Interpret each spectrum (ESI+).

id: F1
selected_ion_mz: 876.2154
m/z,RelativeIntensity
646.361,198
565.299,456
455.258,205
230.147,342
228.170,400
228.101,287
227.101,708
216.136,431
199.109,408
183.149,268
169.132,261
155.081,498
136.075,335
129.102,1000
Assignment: No formula scored well. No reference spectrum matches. It comes off at 4.9 min.

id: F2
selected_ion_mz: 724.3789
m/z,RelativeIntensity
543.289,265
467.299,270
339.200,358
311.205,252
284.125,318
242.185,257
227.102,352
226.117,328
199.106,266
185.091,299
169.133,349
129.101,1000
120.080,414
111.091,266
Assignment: Small ions: 120.080 C8H10N+. No formula scored well. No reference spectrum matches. It comes off at 4.9 min.

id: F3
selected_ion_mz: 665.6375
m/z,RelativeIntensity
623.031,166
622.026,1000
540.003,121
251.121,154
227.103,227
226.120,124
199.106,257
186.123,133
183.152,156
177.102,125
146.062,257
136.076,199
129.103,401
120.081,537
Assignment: Small ions: 120.081 C8H10N+. No formula scored well. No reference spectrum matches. It comes off at 4.9 min.

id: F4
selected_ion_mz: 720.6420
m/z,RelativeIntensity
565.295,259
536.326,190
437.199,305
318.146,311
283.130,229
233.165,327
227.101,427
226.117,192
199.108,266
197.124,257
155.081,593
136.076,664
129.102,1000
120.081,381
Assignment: Small ions: 120.081 C8H10N+. No formula scored well. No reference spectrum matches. It comes off at 5.0 min.

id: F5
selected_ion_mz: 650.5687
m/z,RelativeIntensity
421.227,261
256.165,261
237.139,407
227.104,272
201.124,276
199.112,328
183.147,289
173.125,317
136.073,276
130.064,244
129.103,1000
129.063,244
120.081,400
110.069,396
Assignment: Small ions: 120.081 C8H10N+. No formula scored well. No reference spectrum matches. It comes off at 5.0 min.

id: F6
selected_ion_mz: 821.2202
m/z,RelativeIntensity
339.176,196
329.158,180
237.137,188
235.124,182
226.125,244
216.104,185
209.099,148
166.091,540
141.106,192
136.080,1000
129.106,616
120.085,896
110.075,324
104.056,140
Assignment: No formula scored well. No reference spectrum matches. It comes off at 5.4 min.

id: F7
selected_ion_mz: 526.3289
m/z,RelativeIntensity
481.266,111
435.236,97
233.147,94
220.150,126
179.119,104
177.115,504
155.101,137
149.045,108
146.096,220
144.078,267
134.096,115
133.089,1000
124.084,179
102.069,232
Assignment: Small ions: 146.096 C10H12N+, 134.096 C9H12N+. No formula scored well. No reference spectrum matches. It comes off at 5.4 min.

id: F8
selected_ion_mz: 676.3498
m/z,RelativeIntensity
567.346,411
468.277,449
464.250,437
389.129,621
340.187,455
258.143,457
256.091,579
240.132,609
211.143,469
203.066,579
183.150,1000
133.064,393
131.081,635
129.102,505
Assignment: Small ions: 131.081 C5H11N2O2+. No formula scored well. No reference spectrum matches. It comes off at 5.4 min.

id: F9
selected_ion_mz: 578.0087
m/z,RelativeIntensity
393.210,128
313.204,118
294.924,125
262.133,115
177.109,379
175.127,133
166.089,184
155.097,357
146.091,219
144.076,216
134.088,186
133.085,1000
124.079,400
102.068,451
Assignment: Small ions: 146.091 C5H12N3O2+. No formula scored well. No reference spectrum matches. It comes off at 5.5 min.

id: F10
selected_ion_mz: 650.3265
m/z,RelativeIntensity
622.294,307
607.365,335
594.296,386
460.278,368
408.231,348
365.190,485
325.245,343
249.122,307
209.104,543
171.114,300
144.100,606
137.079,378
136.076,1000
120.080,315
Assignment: Losses from the precursor: C2H4 to 622.294. Small ions: 136.076 C8H10NO+, 120.080 C8H10N+. No formula scored well. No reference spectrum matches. It comes off at 5.6 min.

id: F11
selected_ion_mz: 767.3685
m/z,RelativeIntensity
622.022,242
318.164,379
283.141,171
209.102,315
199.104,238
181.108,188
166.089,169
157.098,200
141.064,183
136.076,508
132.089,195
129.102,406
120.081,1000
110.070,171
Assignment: Small ions: 136.076 C8H10NO+, 120.081 C8H10N+. No formula scored well. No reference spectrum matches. It comes off at 5.7 min.

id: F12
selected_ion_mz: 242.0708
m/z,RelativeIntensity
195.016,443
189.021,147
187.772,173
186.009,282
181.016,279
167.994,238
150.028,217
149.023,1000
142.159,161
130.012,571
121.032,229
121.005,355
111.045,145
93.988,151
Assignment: Losses from the precursor: C4H8 to 186.009. No formula scored well. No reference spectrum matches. It comes off at 6.7 min.

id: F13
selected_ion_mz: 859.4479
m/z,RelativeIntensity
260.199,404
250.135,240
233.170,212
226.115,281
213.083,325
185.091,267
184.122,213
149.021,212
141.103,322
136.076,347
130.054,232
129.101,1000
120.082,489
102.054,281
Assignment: Small ions: 141.103 C7H13N2O+, 136.076 C8H10NO+, 120.082 C8H10N+, 102.054 C4H8NO2+. No formula scored well. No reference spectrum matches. It comes off at 6.9 min.

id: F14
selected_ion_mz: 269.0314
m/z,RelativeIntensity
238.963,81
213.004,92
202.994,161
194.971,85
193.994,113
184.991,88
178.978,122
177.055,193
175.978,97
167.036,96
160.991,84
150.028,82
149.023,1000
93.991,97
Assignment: Candidate ion formulas, none certain: C11H10ClN2O4+ (score 0.09, explains 60%). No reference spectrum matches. It comes off at 7.0 min.

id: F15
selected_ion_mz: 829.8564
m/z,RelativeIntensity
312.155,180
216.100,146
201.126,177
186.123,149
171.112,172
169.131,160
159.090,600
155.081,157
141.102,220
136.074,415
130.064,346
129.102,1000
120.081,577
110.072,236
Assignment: Small ions: 120.081 C8H10N+. No formula scored well. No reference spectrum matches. It comes off at 7.2 min.

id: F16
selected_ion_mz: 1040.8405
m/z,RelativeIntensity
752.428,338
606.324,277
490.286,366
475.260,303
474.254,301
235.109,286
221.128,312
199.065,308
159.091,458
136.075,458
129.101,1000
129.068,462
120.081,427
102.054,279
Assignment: Small ions: 120.081 C8H10N+, 102.054 C4H8NO2+. No formula scored well. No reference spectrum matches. It comes off at 7.5 min.

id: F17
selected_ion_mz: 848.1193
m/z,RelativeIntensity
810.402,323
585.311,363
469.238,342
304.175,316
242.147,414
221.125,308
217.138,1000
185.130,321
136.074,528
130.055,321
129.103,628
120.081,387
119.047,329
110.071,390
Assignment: Small ions: 120.081 C8H10N+. No formula scored well. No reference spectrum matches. It comes off at 7.6 min.

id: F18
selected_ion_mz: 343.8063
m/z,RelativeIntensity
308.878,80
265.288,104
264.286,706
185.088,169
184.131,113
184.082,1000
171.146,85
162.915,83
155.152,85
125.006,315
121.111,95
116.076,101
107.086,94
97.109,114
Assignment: Small ions: 107.086 C8H11+. No formula scored well. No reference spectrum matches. It comes off at 12.5 min.

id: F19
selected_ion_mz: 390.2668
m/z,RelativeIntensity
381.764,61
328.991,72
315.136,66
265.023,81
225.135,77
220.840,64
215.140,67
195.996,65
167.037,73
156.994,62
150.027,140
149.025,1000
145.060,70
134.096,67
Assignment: Ion formula probably C20H40NO4S+. It comes off at 12.8 min.
Peaks:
- 167.037 = C5H11O4S+
- 156.994 = C6H5O3S+
- 149.025 = C5H9O3S+
- 134.096 = C9H12N+

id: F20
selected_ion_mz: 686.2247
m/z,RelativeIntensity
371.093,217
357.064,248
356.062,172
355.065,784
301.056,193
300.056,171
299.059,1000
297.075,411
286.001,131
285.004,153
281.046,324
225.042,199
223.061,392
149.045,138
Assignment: Ion formula probably C30H40NO17+. It comes off at 13.4 min.
Peaks:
- 357.064 = C11H17O13+
- 356.062 = C14H14NO10+
- 355.065 = C15H15O10+
- 301.056 = C12H13O9+
- 300.056 = C8H14NO11+
- 299.059 = C9H15O11+
- 297.075 = C17H13O5+
- 286.001 = C6H8NO12+
- 223.061 = C11H11O5+
- 149.045 = C5H9O5+

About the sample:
Sample origin: Homo sapiens
MS platform: maXis
Material: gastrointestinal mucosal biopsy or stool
Method: aqueous extract, maXis
Data set: Human dataset
